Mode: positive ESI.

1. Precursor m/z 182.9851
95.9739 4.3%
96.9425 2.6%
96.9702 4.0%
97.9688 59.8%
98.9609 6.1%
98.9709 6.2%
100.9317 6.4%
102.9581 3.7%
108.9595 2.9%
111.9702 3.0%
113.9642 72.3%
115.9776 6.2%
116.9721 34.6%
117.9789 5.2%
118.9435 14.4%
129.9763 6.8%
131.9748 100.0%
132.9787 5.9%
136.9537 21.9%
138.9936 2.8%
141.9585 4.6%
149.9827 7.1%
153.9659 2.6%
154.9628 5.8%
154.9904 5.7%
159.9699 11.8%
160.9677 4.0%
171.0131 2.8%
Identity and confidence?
Reads as inorganic or metal-containing ion. Confidence 0.80. RT = 755 s

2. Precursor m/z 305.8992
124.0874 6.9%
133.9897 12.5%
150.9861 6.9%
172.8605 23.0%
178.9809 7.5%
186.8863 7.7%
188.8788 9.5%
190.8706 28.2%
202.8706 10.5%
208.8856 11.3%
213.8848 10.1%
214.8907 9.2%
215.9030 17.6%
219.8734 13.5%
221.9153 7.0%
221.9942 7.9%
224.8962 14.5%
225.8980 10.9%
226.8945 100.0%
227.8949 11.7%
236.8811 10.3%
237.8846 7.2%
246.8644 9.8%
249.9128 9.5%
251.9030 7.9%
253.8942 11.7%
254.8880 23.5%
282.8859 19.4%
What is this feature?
Reads as inorganic or metal-containing ion. Confidence 0.65. RT = 751 s

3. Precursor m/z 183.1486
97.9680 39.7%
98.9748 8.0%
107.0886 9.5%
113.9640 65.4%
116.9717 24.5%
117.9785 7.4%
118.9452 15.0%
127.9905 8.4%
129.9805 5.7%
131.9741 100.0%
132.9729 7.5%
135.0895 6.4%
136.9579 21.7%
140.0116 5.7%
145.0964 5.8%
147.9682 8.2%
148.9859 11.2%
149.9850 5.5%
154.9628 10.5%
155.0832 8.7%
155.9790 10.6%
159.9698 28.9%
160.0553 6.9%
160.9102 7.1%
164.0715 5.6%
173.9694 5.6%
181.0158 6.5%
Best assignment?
Reads as inorganic or metal-containing ion. Confidence 0.80. RT = 789 s

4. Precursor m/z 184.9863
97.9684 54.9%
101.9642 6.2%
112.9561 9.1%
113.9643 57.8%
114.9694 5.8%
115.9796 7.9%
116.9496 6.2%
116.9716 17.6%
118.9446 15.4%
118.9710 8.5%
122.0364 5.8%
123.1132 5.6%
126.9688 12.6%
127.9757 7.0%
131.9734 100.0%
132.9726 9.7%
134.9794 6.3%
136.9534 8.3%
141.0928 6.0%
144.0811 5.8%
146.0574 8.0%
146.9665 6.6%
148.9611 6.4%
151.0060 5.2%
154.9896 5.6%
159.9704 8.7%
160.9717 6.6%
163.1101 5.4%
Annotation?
Reads as inorganic or metal-containing ion. Confidence 0.80. RT = 775 s

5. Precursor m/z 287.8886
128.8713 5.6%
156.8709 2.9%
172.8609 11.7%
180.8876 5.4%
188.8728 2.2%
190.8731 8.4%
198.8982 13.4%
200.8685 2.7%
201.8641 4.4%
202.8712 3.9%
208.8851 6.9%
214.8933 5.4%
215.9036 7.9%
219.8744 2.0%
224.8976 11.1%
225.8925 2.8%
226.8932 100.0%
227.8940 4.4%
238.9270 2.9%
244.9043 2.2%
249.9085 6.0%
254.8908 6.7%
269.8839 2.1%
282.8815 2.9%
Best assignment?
Reads as inorganic or metal-containing ion. Confidence 0.80. RT = 752 s

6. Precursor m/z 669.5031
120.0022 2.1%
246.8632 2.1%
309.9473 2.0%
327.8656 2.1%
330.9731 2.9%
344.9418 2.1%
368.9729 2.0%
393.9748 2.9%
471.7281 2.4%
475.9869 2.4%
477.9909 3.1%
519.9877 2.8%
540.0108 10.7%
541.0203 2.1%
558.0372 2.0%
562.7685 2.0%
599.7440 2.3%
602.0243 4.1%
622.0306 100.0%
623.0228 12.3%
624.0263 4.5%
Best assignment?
Reads as siloxane background ion. This scan alone may not settle the call. Confidence 0.93. RT = 778 s

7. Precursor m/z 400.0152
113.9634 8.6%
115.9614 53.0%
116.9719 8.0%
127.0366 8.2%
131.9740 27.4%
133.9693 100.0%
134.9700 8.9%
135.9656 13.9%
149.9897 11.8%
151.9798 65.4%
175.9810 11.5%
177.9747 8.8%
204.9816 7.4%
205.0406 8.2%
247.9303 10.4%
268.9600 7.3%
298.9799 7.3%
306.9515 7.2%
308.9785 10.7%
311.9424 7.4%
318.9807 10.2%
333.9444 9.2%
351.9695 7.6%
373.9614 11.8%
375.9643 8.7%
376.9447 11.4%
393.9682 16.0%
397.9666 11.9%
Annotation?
Reads as inorganic or metal-containing ion. Confidence 0.80. RT = 778 s

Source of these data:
Species: Atta texana
MS platform: maXis
Extract: dichloromethane-methanol (2:1)
Material: ant trash material
Setting: trash location TB
Method: C18 reversed phase LC, maXis Q-TOF, ESI positive
Dataset: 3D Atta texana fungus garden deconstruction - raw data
